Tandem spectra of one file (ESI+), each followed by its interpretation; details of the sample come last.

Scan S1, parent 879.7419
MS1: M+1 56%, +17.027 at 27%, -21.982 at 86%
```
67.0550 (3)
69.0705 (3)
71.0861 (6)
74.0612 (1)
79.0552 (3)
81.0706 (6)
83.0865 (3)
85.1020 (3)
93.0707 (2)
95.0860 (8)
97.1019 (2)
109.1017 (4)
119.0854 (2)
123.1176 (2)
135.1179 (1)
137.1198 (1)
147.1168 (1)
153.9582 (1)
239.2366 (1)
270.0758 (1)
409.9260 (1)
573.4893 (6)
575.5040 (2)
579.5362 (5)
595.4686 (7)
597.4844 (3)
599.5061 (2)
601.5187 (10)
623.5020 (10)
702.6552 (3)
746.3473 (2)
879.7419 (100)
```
Likely formula C55H100O6 ([M+Na]+, ion C55H100NaO6+). Class: Glycerolipids. This scan alone may not settle the call. Eluted at 900 s.
Assigned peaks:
- 879.7419 = C55H100NaO6+ (precursor)
- 623.5020 = C39H68NaO4+
- 599.5061 = C39H67O4+
- 147.1168 = C11H15+
- 135.1179 = C10H15+
- 123.1176 = C9H15+
- 119.0854 = C9H11+
- 109.1017 = C8H13+
- 97.1019 = C7H13+
- 95.0860 = C7H11+
- 93.0707 = C7H9+
- 85.1020 = C6H13+
- 83.0865 = C6H11+
- 81.0706 = C6H9+
- 79.0552 = C6H7+
- 71.0861 = C5H11+
- 69.0705 = C5H9+
- 67.0550 = C5H7+

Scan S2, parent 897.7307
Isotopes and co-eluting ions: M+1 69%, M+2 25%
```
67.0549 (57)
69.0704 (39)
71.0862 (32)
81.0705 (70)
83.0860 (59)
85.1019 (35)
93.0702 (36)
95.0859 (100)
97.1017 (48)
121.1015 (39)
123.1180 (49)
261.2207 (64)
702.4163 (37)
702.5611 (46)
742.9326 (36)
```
Ion formula probably C55H102KO6+. Eluted at 913 s.
Assigned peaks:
- 123.1180 = C9H15+
- 121.1015 = C9H13+
- 97.1017 = C7H13+
- 95.0859 = C7H11+
- 93.0702 = C7H9+
- 85.1019 = C6H13+
- 83.0860 = C6H11+
- 81.0705 = C6H9+
- 71.0862 = C5H11+
- 69.0704 = C5H9+
- 67.0549 = C5H7+

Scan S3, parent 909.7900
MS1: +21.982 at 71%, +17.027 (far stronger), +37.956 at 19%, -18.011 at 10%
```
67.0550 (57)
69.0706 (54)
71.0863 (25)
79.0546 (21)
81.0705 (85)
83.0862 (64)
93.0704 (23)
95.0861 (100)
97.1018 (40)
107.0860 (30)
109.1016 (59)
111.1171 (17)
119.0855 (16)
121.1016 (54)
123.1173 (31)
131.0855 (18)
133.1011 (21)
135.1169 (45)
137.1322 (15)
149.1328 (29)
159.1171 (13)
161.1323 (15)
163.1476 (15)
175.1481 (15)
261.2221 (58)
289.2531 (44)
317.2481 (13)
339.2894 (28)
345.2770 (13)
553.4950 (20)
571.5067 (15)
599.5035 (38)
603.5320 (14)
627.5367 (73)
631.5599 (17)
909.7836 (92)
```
Low-mass fragments fit 159.1171 C12H15+, 149.1328 C11H17+, 135.1169 C10H15+, 133.1011 C10H13+, 131.0855 C10H11+, 123.1173 C9H15+, 121.1016 C9H13+, 119.0855 C9H11+, 111.1171 C8H15+, 109.1016 C8H13+, 107.0860 C8H11+, 97.1018 C7H13+, 95.0861 C7H11+, 93.0704 C7H9+, 83.0862 C6H11+, 81.0705 C6H9+, 79.0546 C6H7+, 71.0863 C5H11+, 69.0706 C5H9+, 67.0550 C5H7+. No confident formula. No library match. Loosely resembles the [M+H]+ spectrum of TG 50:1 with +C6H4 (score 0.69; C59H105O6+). Eluted at 896 s.

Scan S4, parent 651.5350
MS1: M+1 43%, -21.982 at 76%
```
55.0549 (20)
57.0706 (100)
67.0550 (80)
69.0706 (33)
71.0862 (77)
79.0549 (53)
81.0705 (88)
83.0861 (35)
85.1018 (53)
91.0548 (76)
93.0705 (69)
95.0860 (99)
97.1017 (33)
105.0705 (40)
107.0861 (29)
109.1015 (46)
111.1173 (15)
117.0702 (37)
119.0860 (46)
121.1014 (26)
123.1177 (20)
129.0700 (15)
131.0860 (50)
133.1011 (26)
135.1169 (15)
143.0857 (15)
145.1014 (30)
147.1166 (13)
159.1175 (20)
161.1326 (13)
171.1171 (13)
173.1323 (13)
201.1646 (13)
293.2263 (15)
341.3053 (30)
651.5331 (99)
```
Low-mass fragments fit 171.1171 C13H15+, 161.1326 C12H17+, 159.1175 C12H15+, 145.1014 C11H13+, 143.0857 C11H11+, 135.1169 C10H15+, 133.1011 C10H13+, 131.0860 C10H11+, 129.0700 C10H9+, 123.1177 C9H15+, 121.1014 C9H13+, 119.0860 C9H11+, 117.0702 C9H9+, 111.1173 C8H15+, 109.1015 C8H13+, 107.0861 C8H11+, 105.0705 C8H9+, 97.1017 C7H13+, 95.0860 C7H11+, 93.0705 C7H9+, 91.0548 C7H7+, 85.1018 C6H13+, 83.0861 C6H11+, 81.0705 C6H9+, 79.0549 C6H7+, 71.0862 C5H11+, 69.0706 C5H9+, 67.0550 C5H7+, 57.0706 C4H9+, 55.0549 C4H7+. Possible markers: 91.0548 (benzyl or tropylium). No confident formula. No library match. Eluted at 903 s.

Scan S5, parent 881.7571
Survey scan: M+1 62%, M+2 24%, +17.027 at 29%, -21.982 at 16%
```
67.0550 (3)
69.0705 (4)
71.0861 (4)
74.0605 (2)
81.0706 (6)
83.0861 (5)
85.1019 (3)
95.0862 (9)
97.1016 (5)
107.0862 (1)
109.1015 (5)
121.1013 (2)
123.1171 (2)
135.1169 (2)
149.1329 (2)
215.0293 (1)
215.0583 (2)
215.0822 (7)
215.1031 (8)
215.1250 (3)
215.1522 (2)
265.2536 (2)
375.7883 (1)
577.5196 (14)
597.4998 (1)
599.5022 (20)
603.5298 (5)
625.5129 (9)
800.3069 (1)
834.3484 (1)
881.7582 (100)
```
Likely formula C55H102O6 ([M+Na]+, ion C55H102NaO6+). Eluted at 912 s.
Assigned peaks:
- 881.7582 = C55H102NaO6+ (precursor)
- 599.5022 = C37H68NaO4+
- 265.2536 = C18H33O+
- 149.1329 = C11H17+
- 135.1169 = C10H15+
- 123.1171 = C9H15+
- 121.1013 = C9H13+
- 109.1015 = C8H13+
- 107.0862 = C8H11+
- 97.1016 = C7H13+
- 95.0862 = C7H11+
- 85.1019 = C6H13+
- 83.0861 = C6H11+
- 81.0706 = C6H9+
- 71.0861 = C5H11+
- 69.0705 = C5H9+
- 67.0550 = C5H7+

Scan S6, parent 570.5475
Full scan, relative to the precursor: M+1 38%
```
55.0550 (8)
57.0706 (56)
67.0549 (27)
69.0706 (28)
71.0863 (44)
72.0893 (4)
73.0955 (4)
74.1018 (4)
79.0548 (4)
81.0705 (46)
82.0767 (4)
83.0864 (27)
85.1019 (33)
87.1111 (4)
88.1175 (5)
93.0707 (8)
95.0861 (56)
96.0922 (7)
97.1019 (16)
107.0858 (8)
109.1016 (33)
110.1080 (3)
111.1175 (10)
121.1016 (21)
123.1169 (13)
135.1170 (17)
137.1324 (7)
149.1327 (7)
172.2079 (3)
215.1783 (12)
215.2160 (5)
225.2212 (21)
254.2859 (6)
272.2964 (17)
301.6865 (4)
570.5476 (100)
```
Ranked ion formulas (unconfirmed): C35H72NO4+ (96% of fragment height). Assuming C35H72NO4+: peaks explained: 272.2964 C17H38NO+, 254.2859 C17H36N+, 225.2212 C15H29O+, 149.1327 C11H17+, 137.1324 C10H17+, 135.1170 C10H15+, 123.1169 C9H15+, 121.1016 C9H13+, 111.1175 C8H15+, 109.1016 C8H13+, 107.0858 C8H11+, 97.1019 C7H13+, 95.0861 C7H11+, 93.0707 C7H9+, 85.1019 C6H13+, 83.0864 C6H11+, 81.0705 C6H9+, 79.0548 C6H7+, 71.0863 C5H11+, 69.0706 C5H9+, 67.0549 C5H7+, 57.0706 C4H9+, 55.0550 C4H7+. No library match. Eluted at 889 s.

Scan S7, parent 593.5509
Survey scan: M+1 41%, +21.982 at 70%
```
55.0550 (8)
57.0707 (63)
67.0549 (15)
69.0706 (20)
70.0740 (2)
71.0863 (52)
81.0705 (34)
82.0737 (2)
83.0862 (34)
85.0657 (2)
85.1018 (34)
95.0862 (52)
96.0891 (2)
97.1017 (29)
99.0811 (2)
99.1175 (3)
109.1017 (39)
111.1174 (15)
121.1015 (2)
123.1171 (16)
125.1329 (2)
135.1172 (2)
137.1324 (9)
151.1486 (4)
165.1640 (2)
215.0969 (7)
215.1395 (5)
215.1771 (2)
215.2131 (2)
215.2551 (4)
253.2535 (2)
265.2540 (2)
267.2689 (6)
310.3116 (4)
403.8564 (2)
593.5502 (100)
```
Ion formula probably C38H73O4+. Eluted at 908 s.
Assigned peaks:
- 593.5502 = C38H73O4+ (precursor)
- 267.2689 = C18H35O+
- 151.1486 = C11H19+
- 137.1324 = C10H17+
- 123.1171 = C9H15+
- 111.1174 = C8H15+
- 109.1017 = C8H13+
- 99.1175 = C7H15+
- 97.1017 = C7H13+
- 95.0862 = C7H11+
- 85.1018 = C6H13+
- 83.0862 = C6H11+
- 81.0705 = C6H9+
- 71.0863 = C5H11+
- 69.0706 = C5H9+
- 67.0549 = C5H7+
- 57.0707 = C4H9+
- 55.0550 = C4H7+

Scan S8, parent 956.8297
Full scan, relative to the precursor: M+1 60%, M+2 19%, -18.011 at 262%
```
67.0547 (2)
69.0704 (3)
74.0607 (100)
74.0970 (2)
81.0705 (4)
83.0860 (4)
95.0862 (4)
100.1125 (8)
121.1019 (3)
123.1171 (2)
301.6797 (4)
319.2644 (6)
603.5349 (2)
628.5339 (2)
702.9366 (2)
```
Low-mass fragments fit 100.1125 C6H14N+, 74.0607 C3H8NO+. No confident formula. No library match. Eluted at 897 s.

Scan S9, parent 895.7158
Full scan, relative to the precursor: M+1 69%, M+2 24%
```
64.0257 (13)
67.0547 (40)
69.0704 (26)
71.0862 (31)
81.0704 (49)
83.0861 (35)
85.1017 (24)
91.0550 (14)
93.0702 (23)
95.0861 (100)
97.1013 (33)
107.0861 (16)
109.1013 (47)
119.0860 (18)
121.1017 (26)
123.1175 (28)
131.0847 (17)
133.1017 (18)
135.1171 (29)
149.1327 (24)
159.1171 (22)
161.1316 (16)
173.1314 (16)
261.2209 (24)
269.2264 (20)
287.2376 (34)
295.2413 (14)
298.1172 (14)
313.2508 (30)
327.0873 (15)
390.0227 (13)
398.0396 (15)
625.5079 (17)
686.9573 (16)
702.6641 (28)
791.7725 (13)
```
Ion formula probably C55H100KO6+. Eluted at 893 s.
Assigned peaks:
- 295.2413 = C17H36KO+
- 287.2376 = C20H31O+
- 269.2264 = C20H29+
- 159.1171 = C12H15+
- 149.1327 = C11H17+
- 135.1171 = C10H15+
- 133.1017 = C10H13+
- 123.1175 = C9H15+
- 121.1017 = C9H13+
- 119.0860 = C9H11+
- 109.1013 = C8H13+
- 107.0861 = C8H11+
- 97.1013 = C7H13+
- 95.0861 = C7H11+
- 93.0702 = C7H9+
- 91.0550 = C7H7+
- 85.1017 = C6H13+
- 83.0861 = C6H11+
- 81.0704 = C6H9+
- 71.0862 = C5H11+
- 69.0704 = C5H9+
- 67.0547 = C5H7+

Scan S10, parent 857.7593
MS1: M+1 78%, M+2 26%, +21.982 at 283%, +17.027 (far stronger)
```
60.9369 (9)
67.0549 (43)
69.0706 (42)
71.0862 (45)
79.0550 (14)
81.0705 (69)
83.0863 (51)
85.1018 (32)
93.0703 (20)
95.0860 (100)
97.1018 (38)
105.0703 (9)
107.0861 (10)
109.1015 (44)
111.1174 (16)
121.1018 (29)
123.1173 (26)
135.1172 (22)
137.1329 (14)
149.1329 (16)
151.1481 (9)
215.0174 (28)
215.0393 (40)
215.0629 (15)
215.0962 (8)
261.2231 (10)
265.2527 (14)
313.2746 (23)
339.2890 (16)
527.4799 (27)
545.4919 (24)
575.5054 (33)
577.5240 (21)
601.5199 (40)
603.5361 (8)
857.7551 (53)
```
Low-mass fragments fit 151.1481 C11H19+, 149.1329 C11H17+, 137.1329 C10H17+, 135.1172 C10H15+, 123.1173 C9H15+, 121.1018 C9H13+, 111.1174 C8H15+, 109.1015 C8H13+, 107.0861 C8H11+, 105.0703 C8H9+, 97.1018 C7H13+, 95.0860 C7H11+, 93.0703 C7H9+, 85.1018 C6H13+, 83.0863 C6H11+, 81.0705 C6H9+, 79.0550 C6H7+, 71.0862 C5H11+, 69.0706 C5H9+, 67.0549 C5H7+. No confident formula. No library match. Eluted at 892 s.

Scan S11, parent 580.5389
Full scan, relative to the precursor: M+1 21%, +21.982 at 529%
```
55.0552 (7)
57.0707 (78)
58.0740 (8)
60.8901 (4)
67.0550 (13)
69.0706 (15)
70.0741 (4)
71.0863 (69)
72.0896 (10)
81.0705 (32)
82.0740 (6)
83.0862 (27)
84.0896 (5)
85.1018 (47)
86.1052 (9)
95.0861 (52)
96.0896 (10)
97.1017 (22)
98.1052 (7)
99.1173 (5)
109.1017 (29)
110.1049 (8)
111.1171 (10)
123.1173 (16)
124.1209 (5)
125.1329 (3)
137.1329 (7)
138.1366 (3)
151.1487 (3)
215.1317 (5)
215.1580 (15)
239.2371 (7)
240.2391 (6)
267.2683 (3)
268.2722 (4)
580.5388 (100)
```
Ion formula probably C37H71O4+. Eluted at 899 s.

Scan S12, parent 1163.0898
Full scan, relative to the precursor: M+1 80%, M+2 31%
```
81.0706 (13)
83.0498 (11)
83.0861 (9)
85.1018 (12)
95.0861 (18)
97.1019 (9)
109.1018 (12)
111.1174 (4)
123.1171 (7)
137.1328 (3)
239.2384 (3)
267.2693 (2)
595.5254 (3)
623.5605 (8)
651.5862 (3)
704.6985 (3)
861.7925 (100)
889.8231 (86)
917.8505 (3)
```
Likely formula C73H140O8 ([M+NH4]+, ion C73H144NO8+). Eluted at 908 s.
Assigned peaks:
- 889.8231 = C57H109O6+
- 861.7925 = C55H105O6+
- 123.1171 = C9H15+
- 111.1174 = C8H15+
- 109.1018 = C8H13+
- 97.1019 = C7H13+
- 95.0861 = C7H11+
- 85.1018 = C6H13+
- 83.0861 = C6H11+
- 83.0498 = C5H7O+
- 81.0706 = C6H9+
Chance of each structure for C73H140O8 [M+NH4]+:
- CCCCCCCCCCCCCCCCCC(=O)OCC(COC(=O)CCCCCCCCCCCCCCC)(COC(=O)CCCCCCCCCCCCCCC)COC(=O)CCCCCCCCCCCCCCCCC: 0.30
- none of these: 0.70

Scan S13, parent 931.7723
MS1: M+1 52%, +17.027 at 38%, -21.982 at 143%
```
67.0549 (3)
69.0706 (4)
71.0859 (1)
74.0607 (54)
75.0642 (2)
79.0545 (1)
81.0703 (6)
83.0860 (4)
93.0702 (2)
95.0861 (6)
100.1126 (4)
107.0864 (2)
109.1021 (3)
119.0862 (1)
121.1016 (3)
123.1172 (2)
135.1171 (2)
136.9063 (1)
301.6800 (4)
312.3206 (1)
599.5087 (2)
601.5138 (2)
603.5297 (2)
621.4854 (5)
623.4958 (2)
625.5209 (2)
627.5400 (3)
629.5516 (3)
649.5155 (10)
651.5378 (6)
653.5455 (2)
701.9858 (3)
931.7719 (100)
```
Ion formula probably C59H104NaO6+. Another ion of the same compound would help confirm this. Eluted at 895 s.

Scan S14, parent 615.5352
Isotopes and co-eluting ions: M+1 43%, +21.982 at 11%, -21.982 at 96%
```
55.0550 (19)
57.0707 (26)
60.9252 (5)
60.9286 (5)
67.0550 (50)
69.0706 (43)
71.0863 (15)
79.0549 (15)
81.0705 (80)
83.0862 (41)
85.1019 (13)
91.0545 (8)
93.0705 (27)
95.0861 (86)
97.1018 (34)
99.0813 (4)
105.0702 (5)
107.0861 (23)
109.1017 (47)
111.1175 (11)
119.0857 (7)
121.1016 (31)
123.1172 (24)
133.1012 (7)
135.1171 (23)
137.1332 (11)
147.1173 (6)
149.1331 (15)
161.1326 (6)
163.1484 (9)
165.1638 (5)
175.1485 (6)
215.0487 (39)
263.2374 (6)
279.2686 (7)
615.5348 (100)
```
Ion formula probably C40H71O4+. Eluted at 905 s.
Assigned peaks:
- 615.5348 = C40H71O4+ (precursor)
- 279.2686 = C19H35O+
- 263.2374 = C18H31O+
- 175.1485 = C13H19+
- 165.1638 = C12H21+
- 163.1484 = C12H19+
- 161.1326 = C12H17+
- 149.1331 = C11H17+
- 147.1173 = C11H15+
- 137.1332 = C10H17+
- 135.1171 = C10H15+
- 133.1012 = C10H13+
- 123.1172 = C9H15+
- 121.1016 = C9H13+
- 119.0857 = C9H11+
- 111.1175 = C8H15+
- 109.1017 = C8H13+
- 107.0861 = C8H11+
- 105.0702 = C8H9+
- 99.0813 = C6H11O+
- 97.1018 = C7H13+
- 95.0861 = C7H11+
- 93.0705 = C7H9+
- 91.0545 = C7H7+
- 85.1019 = C6H13+
- 83.0862 = C6H11+
- 81.0705 = C6H9+
- 79.0549 = C6H7+
- 71.0863 = C5H11+
- 69.0706 = C5H9+
- 67.0550 = C5H7+
- 57.0707 = C4H9+
- 55.0550 = C4H7+

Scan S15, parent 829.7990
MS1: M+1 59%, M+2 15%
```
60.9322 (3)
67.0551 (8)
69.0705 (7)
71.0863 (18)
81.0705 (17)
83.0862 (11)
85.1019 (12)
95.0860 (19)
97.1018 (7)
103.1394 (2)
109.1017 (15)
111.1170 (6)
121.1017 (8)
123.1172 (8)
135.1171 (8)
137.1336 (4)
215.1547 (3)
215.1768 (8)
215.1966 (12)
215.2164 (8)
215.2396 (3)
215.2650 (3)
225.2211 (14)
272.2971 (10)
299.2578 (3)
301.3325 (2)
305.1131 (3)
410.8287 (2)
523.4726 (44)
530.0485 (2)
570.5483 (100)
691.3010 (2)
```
Low-mass fragments fit 135.1171 C10H15+, 123.1172 C9H15+, 121.1017 C9H13+, 111.1170 C8H15+, 109.1017 C8H13+, 97.1018 C7H13+, 95.0860 C7H11+, 85.1019 C6H13+, 83.0862 C6H11+, 81.0705 C6H9+, 71.0863 C5H11+, 69.0705 C5H9+, 67.0551 C5H7+. No confident formula. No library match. Eluted at 889 s.

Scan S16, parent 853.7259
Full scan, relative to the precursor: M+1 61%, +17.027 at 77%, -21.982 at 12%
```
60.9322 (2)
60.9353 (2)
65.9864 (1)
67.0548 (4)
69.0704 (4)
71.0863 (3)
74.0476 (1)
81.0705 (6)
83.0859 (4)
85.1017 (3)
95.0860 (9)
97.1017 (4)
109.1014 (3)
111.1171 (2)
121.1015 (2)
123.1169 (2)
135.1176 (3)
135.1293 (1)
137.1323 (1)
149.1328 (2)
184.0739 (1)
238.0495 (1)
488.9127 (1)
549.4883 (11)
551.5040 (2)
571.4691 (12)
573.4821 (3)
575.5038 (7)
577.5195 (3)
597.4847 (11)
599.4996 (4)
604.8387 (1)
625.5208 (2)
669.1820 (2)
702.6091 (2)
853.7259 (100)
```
Composition C53H98NaO6+; not identified further. Eluted at 889 s.
Assigned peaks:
- 853.7259 = C53H98NaO6+ (precursor)
- 625.5208 = C39H70NaO4+
- 184.0739 = C9H12O4+•
- 149.1328 = C11H17+
- 137.1323 = C10H17+
- 135.1176 = C10H15+
- 123.1169 = C9H15+
- 121.1015 = C9H13+
- 111.1171 = C8H15+
- 109.1014 = C8H13+
- 97.1017 = C7H13+
- 95.0860 = C7H11+
- 85.1017 = C6H13+
- 83.0859 = C6H11+
- 81.0705 = C6H9+
- 71.0863 = C5H11+
- 69.0704 = C5H9+
- 67.0548 = C5H7+

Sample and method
Organism or sample type: Danio rerio
Instrument: Thermo Q Exactive HF-X Orbitrap
Time: 4 weeks
Method: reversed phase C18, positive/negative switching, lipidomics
Material: muscle
Genotype: wild type
Sample: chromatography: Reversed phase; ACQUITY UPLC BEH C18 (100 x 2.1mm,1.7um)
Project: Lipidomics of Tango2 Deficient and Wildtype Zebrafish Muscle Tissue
